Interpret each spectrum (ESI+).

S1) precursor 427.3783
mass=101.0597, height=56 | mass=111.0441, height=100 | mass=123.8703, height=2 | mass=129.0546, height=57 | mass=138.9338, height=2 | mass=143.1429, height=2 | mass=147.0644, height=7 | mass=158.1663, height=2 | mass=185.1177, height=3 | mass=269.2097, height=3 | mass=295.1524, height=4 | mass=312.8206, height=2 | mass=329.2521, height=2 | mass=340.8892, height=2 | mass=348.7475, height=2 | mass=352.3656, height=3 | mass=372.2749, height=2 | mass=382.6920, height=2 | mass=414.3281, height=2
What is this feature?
Ion C26H51O4+, likely [M+H]+ of C26H50O4; structure open. Class: Fatty Acyls. (p = 0.99). Retention 28.5 min.
Assigned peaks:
101.0597: C5H9O2+
111.0441: C6H7O2+
129.0546: C6H9O3+
147.0644: C6H11O4+
Possible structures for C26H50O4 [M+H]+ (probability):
bis(8-methylnonyl) hexanedioate, CC(C)CCCCCCCOC(=O)CCCCC(=O)OCCCCCCCC(C)C 21%
didecyl hexanedioate, CCCCCCCCCCOC(=O)CCCCC(=O)OCCCCCCCCCC 8%
bis(5-methyl-2-propan-2-ylhexyl) hexanedioate, CC(C)CCC(COC(=O)CCCCC(=O)OCC(CCC(C)C)C(C)C)C(C)C 3%
something else 68%

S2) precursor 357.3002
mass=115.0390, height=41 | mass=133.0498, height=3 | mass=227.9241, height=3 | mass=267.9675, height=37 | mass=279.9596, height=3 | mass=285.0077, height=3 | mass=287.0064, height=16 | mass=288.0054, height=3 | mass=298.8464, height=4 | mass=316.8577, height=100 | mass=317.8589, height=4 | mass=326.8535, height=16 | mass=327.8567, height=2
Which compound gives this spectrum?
Best ion formula, uncertain: C21H41O4+. Some main peaks are unassigned, so the spectrum may be mixed. Retention 28.6 min.

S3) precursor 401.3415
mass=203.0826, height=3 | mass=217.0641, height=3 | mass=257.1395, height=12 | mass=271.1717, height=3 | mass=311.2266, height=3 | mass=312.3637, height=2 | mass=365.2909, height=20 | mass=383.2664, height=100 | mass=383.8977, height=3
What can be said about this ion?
Ion formula C27H45O2+; adduct and structure open. A better scan would help confirm this. Some main peaks are unassigned, so the spectrum may be mixed. Retention 28.7 min.

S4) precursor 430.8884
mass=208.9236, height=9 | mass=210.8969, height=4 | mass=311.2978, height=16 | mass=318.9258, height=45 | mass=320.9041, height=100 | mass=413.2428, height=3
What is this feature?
Likely inorganic or metal-containing ion. A better scan would help confirm this. (p = 0.78). Retention 28.7 min.

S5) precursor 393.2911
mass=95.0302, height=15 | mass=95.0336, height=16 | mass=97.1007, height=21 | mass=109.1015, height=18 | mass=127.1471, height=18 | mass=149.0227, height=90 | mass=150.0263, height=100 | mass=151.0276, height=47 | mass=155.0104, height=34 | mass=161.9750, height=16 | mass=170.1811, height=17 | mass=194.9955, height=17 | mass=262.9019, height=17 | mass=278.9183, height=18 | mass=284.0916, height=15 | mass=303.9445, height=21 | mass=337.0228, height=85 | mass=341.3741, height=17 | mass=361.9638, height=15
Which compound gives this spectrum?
By mass alone: 109.1015 C8H13+, 97.1007 C7H13+. Retention 28.8 min.

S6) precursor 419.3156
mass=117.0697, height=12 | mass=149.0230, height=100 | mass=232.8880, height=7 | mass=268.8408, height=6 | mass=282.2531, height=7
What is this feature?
Ion C26H43O4+, likely [M+H]+ of C26H42O4; structure open. (p = 0.77). Retention 28.8 min.
Assigned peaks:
117.0697: C9H9+
149.0230: C8H5O3+
Possible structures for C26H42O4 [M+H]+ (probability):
Diisononyl phthalate, CC(C)CCCCCCOC(=O)c1ccccc1C(=O)OCCCCCCC(C)C 27%
Octyl decyl phthalate, CCCCCCCCCCOC(=O)c1ccccc1C(=O)OCCCCCCCC 5%
Dinonyl phthalate, CCCCCCCCCOC(=O)c1ccccc1C(=O)OCCCCCCCCC 4%
something else 64%

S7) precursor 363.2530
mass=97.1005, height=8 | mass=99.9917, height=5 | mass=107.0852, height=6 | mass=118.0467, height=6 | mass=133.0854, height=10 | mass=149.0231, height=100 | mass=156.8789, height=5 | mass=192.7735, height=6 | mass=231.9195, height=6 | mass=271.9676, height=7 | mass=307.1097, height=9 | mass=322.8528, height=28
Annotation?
Tentatively Diheptyl phthalate, CCCCCCCOC(=O)c1ccccc1C(=O)OCCCCCCC or a related isomer (C22H34O4, [M+H]+). Class: Benzene and substituted derivatives. (p = 0.58). Retention 28.9 min.
Assigned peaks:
97.1005: C7H13+
107.0852: C8H11+
149.0231: C8H5O3+
Possible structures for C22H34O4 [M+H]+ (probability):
Diheptyl phthalate, CCCCCCCOC(=O)c1ccccc1C(=O)OCCCCCCC 11%
Diisoheptyl phthalate, CC(C)CCCCOC(=O)c1ccccc1C(=O)OCCCCC(C)C 7%
2-tetradecoxycarbonylbenzoic acid, CCCCCCCCCCCCCCOC(=O)c1ccccc1C(=O)O 4%
diheptan-3-yl benzene-1,2-dicarboxylate, CCCCC(CC)OC(=O)c1ccccc1C(=O)OC(CC)CCCC 3%
2-(12-methyltridecoxycarbonyl)benzoic acid, CC(C)CCCCCCCCCCCOC(=O)c1ccccc1C(=O)O 3%
something else 72%

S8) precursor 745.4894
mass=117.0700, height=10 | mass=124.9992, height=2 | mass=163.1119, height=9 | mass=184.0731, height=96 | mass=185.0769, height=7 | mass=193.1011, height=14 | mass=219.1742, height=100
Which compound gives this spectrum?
By mass alone: 163.1119 C11H15O+, 117.0700 C9H9+. Tentative formulas, best first: C35H75N2O10P2+ 0.24. Retention 29.0 min.

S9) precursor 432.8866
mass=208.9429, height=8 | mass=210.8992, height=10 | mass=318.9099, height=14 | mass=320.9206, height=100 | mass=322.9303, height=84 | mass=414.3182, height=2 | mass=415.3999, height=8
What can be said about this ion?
Likely inorganic or metal-containing ion. A better scan would help confirm this. (p = 0.78). Retention 29.3 min.

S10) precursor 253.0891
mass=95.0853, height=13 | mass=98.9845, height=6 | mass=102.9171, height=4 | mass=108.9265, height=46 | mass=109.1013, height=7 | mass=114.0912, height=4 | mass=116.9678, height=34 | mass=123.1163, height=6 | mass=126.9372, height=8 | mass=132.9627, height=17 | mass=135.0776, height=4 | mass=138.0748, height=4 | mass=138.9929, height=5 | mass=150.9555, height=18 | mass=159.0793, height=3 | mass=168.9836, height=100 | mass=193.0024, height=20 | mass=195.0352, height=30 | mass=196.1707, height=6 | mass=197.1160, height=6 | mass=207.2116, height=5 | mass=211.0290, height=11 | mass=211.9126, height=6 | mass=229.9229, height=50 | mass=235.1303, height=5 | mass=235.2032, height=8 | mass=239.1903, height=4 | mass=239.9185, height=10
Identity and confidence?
By mass alone: 123.1163 C9H15+, 109.1013 C8H13+, 95.0853 C7H11+. Retention 29.4 min.

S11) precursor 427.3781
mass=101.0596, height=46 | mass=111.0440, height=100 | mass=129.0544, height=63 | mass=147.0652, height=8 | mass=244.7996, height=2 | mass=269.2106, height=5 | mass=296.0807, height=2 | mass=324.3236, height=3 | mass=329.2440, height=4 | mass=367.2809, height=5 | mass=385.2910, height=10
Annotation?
Ion C26H51O4+, likely [M+H]+ of C26H50O4; structure open. Class: Fatty Acyls. (p = 0.99). Retention 29.6 min.
Assigned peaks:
101.0596: C5H9O2+
111.0440: C6H7O2+
129.0544: C6H9O3+
147.0652: C6H11O4+
269.2106: C16H29O3+ loss of C10H22O
Possible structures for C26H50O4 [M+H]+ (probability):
bis(8-methylnonyl) hexanedioate, CC(C)CCCCCCCOC(=O)CCCCC(=O)OCCCCCCCC(C)C 21%
didecyl hexanedioate, CCCCCCCCCCOC(=O)CCCCC(=O)OCCCCCCCCCC 8%
bis(5-methyl-2-propan-2-ylhexyl) hexanedioate, CC(C)CCC(COC(=O)CCCCC(=O)OCC(CCC(C)C)C(C)C)C(C)C 3%
something else 68%

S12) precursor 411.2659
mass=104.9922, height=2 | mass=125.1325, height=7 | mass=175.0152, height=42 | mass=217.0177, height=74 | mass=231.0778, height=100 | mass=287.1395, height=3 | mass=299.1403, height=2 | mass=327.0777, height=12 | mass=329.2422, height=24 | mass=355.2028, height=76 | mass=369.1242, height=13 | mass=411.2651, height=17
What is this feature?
Best ion formula, uncertain: C23H40O4P+. (p = 0.66). Retention 29.6 min.
Assigned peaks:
125.1325: C9H17+
175.0152: C6H8O4P+
231.0778: C10H16O4P+ loss of C13H24
355.2028: C19H32O4P+ loss of C4H8
411.2651: C23H40O4P+ precursor
Possible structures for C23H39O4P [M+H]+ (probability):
CCCCOP(=O)(OCCCC)Oc1ccc(C2CCC(CCC)CC2)cc1 (in silico) 16%
something else 84%

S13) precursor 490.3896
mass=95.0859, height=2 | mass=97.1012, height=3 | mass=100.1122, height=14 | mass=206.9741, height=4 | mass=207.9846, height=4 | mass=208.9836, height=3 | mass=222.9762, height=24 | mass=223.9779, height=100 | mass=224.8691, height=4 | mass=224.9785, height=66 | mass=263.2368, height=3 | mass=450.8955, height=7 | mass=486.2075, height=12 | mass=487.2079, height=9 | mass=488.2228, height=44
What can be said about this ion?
Best ion formula, uncertain: C30H52NO4+. A better scan would help confirm this. Some main peaks are unassigned, so the spectrum may be mixed. Retention 29.7 min.

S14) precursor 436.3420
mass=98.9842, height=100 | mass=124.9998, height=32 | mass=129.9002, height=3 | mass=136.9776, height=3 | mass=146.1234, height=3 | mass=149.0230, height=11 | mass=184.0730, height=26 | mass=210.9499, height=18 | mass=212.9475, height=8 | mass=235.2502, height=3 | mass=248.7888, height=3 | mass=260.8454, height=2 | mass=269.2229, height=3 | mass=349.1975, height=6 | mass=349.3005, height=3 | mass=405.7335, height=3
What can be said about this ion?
Best ion formula, uncertain: C26H46NO4+. A better scan would help confirm this. Retention 29.8 min.

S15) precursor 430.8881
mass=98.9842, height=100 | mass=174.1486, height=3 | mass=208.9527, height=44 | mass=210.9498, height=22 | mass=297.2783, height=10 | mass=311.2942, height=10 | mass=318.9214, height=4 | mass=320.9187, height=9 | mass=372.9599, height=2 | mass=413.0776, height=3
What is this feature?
Likely inorganic or metal-containing ion. (p = 0.80). Retention 30.1 min.

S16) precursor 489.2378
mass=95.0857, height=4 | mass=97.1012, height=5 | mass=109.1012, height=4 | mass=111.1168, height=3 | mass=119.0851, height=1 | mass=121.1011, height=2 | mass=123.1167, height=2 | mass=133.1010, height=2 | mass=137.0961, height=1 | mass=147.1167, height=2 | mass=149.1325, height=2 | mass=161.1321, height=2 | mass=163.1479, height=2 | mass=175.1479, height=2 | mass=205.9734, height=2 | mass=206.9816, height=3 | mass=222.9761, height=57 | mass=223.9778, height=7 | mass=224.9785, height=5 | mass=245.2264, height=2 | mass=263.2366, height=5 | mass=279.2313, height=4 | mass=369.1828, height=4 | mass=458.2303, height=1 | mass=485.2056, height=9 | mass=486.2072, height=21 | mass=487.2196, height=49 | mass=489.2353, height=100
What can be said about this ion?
By mass alone: 109.1012 C8H13+, 97.1012 C7H13+, 95.0857 C7H11+. Retention 30.2 min.

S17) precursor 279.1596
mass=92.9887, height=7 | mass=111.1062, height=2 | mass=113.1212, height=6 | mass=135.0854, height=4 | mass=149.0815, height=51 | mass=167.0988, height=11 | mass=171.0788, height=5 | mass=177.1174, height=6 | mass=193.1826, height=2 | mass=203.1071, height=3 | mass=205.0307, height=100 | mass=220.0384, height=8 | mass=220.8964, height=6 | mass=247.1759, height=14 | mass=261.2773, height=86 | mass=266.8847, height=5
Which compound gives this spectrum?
Ion formula C16H23O4+; adduct and structure open. A better scan would help confirm this. Some main peaks are unassigned, so the spectrum may be mixed. Retention 30.5 min.

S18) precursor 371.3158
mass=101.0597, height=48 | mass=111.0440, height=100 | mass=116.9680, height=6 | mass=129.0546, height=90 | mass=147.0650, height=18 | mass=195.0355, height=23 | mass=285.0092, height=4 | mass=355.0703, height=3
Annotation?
Tentatively Di(2-ethylhexyl) adipate, CCCCC(CC)COC(=O)CCCCC(=O)OCC(CC)CCCC or a related isomer (C22H42O4, [M+H]+). Class: Fatty Acyls. (p = 0.70). Retention 30.6 min.
Assigned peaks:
101.0597: C5H9O2+
111.0440: C6H7O2+
129.0546: C6H9O3+
147.0650: C6H11O4+
Possible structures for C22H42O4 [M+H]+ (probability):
Di(2-ethylhexyl) adipate, CCCCC(CC)COC(=O)CCCCC(=O)OCC(CC)CCCC 39%
Dioctyl adipate, CCCCCCCCOC(=O)CCCCC(=O)OCCCCCCCC 5%
something else 56%

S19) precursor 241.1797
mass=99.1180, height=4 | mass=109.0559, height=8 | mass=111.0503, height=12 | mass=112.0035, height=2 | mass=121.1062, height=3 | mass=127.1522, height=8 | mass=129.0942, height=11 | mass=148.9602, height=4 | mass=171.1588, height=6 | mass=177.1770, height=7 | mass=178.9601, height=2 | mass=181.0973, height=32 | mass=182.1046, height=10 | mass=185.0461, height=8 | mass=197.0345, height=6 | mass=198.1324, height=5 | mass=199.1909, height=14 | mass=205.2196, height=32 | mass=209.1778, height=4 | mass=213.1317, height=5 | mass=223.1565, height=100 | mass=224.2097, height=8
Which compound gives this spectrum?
Best ion formula, uncertain: C14H25O3+. A better scan would help confirm this. Some main peaks are unassigned, so the spectrum may be mixed. Retention 30.9 min.

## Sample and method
Organism: Homo sapiens
Instrument: LTQ Orbitrap Velos
Study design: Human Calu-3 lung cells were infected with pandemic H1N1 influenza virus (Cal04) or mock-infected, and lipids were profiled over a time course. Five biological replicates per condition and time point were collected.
Treatment: pandemic H1N1 influenza virus (Cal04)
Strain: Calu-3
Material: cultured lung cells, lipid extract
Method: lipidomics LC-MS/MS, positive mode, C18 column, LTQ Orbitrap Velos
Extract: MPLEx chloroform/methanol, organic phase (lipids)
Time: 24 h
Study: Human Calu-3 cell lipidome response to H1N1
Tags: omics, lipidomics, H7N9
